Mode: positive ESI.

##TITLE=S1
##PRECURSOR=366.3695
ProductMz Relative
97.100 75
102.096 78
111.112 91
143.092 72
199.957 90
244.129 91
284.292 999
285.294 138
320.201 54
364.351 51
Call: Ion formula probably C24H48NO+. A better scan would help confirm this. Eluted at 9.8 min.

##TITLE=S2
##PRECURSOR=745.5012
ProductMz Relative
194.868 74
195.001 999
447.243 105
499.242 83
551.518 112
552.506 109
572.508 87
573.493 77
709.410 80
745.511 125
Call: Ion formula probably C38H75NaO10P+. A better scan would help confirm this. Eluted at 11.6 min.

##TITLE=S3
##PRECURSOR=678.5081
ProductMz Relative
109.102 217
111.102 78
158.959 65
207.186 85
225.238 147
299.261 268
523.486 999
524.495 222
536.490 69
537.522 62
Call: Ion formula probably C36H73NO8P+. Likely class: Glycerophospholipids. Eluted at 12.3 min.
Peak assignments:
- m/z 537.522 C35H69O3+
- m/z 299.261 C21H33N+•
- m/z 109.102 C8H13+

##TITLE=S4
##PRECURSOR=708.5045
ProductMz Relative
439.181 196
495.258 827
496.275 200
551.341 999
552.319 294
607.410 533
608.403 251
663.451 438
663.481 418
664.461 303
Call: Mass differences fit CH3NO to 663.481, C2H7N to 663.451. Candidate ion formulas, none certain: C40H70NO9+ 0.28. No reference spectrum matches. Eluted at 10.3 min.

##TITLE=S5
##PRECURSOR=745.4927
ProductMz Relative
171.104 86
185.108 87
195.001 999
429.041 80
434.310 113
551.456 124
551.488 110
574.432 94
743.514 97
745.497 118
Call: Ion formula probably C38H75NaO10P+. A better scan would help confirm this. Eluted at 11.6 min.

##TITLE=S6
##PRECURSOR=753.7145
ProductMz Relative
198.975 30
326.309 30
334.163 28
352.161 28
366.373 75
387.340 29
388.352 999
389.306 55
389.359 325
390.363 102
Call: Ion formula probably C48H94N2NaO2+. Eluted at 8.8 min.
Peak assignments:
- m/z 388.352 C24H47NNaO+
- m/z 366.373 C24H48NO+

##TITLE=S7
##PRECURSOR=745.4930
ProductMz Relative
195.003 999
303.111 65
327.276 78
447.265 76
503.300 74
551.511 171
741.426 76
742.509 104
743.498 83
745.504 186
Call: Ion formula probably C38H75NaO10P+. Eluted at 9.9 min.
Peak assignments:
- m/z 745.504 precursor
- m/z 503.300 C22H48O10P+
- m/z 195.003 C3H9NaO6P+

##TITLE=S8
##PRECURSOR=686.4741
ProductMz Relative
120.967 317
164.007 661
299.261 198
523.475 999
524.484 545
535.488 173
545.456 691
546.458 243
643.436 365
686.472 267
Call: Probably PE 30:0, C35H70NO8P, as [M+Na]+. Eluted at 12.2 min.
Peak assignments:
- m/z 686.472 precursor
- m/z 643.436 C33H65NaO8P+ (loss of C2H5N)
- m/z 545.456 C33H62NaO4+
- m/z 535.488 C31H68O4P+
- m/z 523.475 C33H63O4+
- m/z 299.261 C21H33N+•

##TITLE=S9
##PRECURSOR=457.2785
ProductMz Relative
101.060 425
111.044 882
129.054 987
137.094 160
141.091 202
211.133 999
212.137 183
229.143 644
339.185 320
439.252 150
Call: Ion formula probably C24H41O8+. Eluted at 7.9 min.
Peak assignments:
- m/z 229.143 C12H21O4+
- m/z 211.133 C12H19O3+
- m/z 141.091 C8H13O2+
- m/z 129.054 C6H9O3+
- m/z 111.044 C6H7O2+
- m/z 101.060 C5H9O2+

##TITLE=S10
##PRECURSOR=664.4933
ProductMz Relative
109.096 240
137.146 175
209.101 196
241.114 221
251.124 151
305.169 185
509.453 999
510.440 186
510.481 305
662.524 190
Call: No formula scored well. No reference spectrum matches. Eluted at 9.5 min.

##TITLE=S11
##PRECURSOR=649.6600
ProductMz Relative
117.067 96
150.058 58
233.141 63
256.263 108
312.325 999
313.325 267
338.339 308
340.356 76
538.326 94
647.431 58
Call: Ion formula probably C42H85N2O2+. Likely class: Fatty Acyls. Eluted at 8.5 min.
Peak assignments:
- m/z 340.356 C22H46NO+
- m/z 338.339 C22H44NO+
- m/z 312.325 C20H42NO+
- m/z 256.263 C16H34NO+
- m/z 117.067 C4H9N2O2+

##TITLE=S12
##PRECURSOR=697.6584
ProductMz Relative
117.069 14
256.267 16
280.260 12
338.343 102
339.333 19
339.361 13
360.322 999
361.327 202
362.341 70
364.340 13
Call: Ion formula probably C44H86N2NaO2+. Another ion of the same compound would help confirm this. Eluted at 8.3 min.
Peak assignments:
- m/z 360.322 C22H43NNaO+
- m/z 338.343 C22H44NO+

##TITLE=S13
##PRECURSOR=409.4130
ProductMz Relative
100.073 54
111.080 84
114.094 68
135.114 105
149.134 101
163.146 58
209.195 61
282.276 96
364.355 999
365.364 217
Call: C26H53N2O+; most likely C26H52N2O as [M+H]+. No structure assigned. Eluted at 8.4 min.
Peak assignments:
- m/z 364.355 C24H46NO+ (loss of C2H7N)
- m/z 111.080 C7H11O+

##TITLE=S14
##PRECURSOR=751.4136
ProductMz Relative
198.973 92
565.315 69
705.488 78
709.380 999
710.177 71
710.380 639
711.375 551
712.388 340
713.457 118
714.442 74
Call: No formula scored well. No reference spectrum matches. Eluted at 11.7 min.

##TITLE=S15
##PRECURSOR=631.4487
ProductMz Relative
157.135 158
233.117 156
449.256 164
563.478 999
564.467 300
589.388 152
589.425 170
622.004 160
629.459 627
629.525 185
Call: Low-mass fragments fit 157.135 C8H17N2O+. No formula scored well. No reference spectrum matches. Eluted at 10.3 min.

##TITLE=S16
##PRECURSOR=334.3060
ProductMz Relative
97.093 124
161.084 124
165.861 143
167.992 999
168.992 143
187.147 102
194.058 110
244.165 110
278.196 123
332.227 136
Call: Ion formula probably C20H41NNaO+. Another ion of the same compound would help confirm this. Some main peaks are unassigned, so the spectrum may be mixed. Eluted at 8.5 min.

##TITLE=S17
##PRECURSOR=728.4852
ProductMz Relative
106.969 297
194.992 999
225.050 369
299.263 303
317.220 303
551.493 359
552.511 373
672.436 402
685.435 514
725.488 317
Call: Candidate ion formulas, none certain: C39H71NO9P+ 0.08. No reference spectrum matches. Eluted at 11.6 min.

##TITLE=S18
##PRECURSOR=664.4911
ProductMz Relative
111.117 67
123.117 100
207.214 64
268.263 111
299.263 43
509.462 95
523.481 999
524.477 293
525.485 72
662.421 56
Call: Ion formula probably C35H71NO8P+. Another ion of the same compound would help confirm this. Eluted at 12.2 min.

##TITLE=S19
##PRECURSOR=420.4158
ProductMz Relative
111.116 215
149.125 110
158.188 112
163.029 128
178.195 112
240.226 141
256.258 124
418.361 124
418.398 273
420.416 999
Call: Low-mass fragments fit 111.116 C8H15+. No formula scored well. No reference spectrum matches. Eluted at 9.4 min.

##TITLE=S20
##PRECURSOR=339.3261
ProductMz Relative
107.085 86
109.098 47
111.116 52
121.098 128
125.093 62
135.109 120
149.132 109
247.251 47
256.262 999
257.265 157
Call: Ion formula probably C22H43O2+. Some main peaks are unassigned, so the spectrum may be mixed. Eluted at 9.3 min.

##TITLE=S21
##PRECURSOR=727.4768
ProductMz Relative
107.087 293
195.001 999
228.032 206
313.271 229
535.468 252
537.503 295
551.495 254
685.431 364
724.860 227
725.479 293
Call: Mass differences fit C3H6 to 685.431. Low-mass fragments fit 107.087 C8H11+. No formula scored well. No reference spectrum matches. Eluted at 11.7 min.

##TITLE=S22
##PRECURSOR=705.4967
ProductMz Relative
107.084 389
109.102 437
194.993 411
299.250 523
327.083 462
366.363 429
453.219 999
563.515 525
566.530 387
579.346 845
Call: Low-mass fragments fit 109.102 C8H13+. No formula scored well. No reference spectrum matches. Eluted at 9.0 min.

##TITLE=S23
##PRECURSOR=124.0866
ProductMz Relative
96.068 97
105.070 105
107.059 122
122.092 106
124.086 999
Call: Ion formula C6H10N3+; adduct and structure open. A better scan would help confirm this. Eluted at 12.2 min.

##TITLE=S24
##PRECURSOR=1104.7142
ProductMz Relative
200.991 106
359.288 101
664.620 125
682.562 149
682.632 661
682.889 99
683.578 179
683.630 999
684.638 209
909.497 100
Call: Tentatively MIPC-D (C24), CCCCCCCCCCCCCCCCCCCCCC(O)C(O)C(=O)NC(COP(=O)(O)OC1C(O)C(O)C(O)C(O)C1OC1OC(CO)C(O)C(O)C1O)C(O)C(O)CCCCCCCCCCCCCC or a related isomer (C54H106NO19P, [M+H]+). A better scan would help confirm this. Eluted at 12.3 min.
Chance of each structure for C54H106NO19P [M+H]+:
- MIPC-D (C24), CCCCCCCCCCCCCCCCCCCCCC(O)C(O)C(=O)NC(COP(=O)(O)OC1C(O)C(O)C(O)C(O)C1OC1OC(CO)C(O)C(O)C1O)C(O)C(O)CCCCCCCCCCCCCC (0.17)
- none of these (0.83)
Peak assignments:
- m/z 684.638 C42H87NO3P+
- m/z 682.632 C42H84NO5+
- m/z 682.562 C40H76NO7+

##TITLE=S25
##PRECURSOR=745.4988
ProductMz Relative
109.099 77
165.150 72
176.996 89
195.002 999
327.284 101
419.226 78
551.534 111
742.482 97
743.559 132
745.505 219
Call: Ion formula probably C38H75NaO10P+. Eluted at 10.5 min.
Peak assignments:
- m/z 745.505 precursor
- m/z 195.002 C3H9NaO6P+

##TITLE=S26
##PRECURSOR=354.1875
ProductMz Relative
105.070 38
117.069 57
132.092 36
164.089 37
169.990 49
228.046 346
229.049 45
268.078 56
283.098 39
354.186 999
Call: Low-mass fragments fit 105.070 C8H9+. No formula scored well. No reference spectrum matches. Eluted at 8.3 min.

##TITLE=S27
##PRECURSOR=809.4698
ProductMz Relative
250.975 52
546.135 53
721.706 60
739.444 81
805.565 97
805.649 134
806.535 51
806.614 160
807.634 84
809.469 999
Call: Ion formula probably C42H75KO10P+. Another ion of the same compound would help confirm this. Eluted at 10.8 min.

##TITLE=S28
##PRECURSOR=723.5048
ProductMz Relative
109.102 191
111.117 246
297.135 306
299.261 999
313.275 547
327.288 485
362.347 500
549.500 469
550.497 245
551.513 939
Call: Low-mass fragments fit 111.117 C8H15+, 109.102 C8H13+. No formula scored well. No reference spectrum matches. Eluted at 8.1 min.

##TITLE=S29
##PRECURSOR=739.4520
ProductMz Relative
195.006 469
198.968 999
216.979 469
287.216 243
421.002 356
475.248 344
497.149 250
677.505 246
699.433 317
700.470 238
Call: Ion formula probably C38H69NaO10P+. Eluted at 11.2 min.

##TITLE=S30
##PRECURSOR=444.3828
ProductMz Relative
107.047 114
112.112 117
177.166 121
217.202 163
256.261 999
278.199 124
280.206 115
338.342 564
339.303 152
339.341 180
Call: Ion formula probably C29H50NO2+. Eluted at 9.1 min.

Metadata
Organism: Trachymyrmex septentrionalis fungus garden (with Leucoagaricus fungus)
Acquired on: maXis
Sample: health: healthy; method: UPLC C18 reversed phase, maXis Q-TOF, ESI positive; material: fungus garden; setting: North Carolina (colony collection site); latitude and longitude as deposited: 34.68 N, 78.60 W; extract: dichloromethane-methanol 2:1
Title: Fungus-growing T. septentrionalis Gardens Extracts LC-MS/MS
Tags: Trachymyrmex septentrionalis
Accession: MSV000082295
